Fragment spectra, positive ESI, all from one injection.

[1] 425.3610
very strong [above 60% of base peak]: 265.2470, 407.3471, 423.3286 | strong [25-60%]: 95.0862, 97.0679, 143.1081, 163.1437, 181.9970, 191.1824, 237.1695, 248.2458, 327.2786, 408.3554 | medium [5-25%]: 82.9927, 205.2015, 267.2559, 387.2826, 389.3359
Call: Best ion formula, uncertain: C26H49O4+. This scan alone may not settle the call. Much of the strong signal is not assigned to this ion. Elutes at 8.5 min.

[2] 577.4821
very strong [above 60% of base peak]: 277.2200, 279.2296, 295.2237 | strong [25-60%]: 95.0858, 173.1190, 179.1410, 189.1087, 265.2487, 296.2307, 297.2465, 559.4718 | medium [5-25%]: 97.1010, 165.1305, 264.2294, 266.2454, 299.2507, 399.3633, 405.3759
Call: Best ion formula, uncertain: C36H65O5+. This scan alone may not settle the call. Much of the strong signal is not assigned to this ion. Elutes at 8.5 min.

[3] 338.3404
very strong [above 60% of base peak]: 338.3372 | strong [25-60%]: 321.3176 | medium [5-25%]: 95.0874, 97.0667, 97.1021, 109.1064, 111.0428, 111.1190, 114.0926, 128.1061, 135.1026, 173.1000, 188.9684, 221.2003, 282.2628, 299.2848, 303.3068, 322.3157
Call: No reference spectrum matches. No confident formula. Precursor loses NH3 to 321.3176, H2O + NH3 to 303.3068. Low-mass fragments fit 97.1021 C7H13+. Elutes at 8.4 min.

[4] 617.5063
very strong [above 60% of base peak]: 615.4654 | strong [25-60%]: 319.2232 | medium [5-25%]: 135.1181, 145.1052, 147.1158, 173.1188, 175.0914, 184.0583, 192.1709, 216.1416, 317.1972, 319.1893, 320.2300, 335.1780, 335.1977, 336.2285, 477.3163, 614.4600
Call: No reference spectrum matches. No confident formula. Low-mass fragments fit 135.1181 C10H15+. Elutes at 8.5 min.

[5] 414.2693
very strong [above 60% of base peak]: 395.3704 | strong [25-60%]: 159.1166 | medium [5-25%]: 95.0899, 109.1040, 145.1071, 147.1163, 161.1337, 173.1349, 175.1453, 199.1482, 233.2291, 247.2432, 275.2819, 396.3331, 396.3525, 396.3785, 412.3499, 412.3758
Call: Best ion formula, uncertain: C19H36N5O5+. The call may need more than this one scan. Elutes at 8.4 min.

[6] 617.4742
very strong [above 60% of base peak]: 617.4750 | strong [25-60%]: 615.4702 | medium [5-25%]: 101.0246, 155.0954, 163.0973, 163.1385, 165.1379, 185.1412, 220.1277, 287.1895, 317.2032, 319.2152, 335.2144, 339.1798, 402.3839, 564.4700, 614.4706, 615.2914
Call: Best ion formula, uncertain: C38H65O6+. This scan alone may not settle the call. Elutes at 8.5 min.

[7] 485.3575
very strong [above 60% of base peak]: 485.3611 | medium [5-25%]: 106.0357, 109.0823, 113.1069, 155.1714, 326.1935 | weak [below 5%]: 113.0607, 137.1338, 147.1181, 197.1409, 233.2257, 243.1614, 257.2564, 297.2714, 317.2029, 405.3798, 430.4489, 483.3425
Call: Best ion formula, uncertain: C29H50NaO4+. This ion alone may not settle the call. Elutes at 8.5 min.

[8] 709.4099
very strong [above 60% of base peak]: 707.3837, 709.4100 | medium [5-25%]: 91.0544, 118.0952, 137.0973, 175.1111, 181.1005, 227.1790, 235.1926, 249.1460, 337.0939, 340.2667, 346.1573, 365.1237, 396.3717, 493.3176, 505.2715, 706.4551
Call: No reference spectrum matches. No confident formula. Elutes at 8.5 min.

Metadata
Organism: Homo sapiens
Mass spectrometer: maXis
Study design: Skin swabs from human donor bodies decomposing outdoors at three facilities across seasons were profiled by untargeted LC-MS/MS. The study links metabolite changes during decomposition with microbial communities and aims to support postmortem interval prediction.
Clinical group: deceased
Material: skin swab
Method: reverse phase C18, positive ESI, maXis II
Treatment: decomposition of donor body outdoors
Extract: 80% methanol
Data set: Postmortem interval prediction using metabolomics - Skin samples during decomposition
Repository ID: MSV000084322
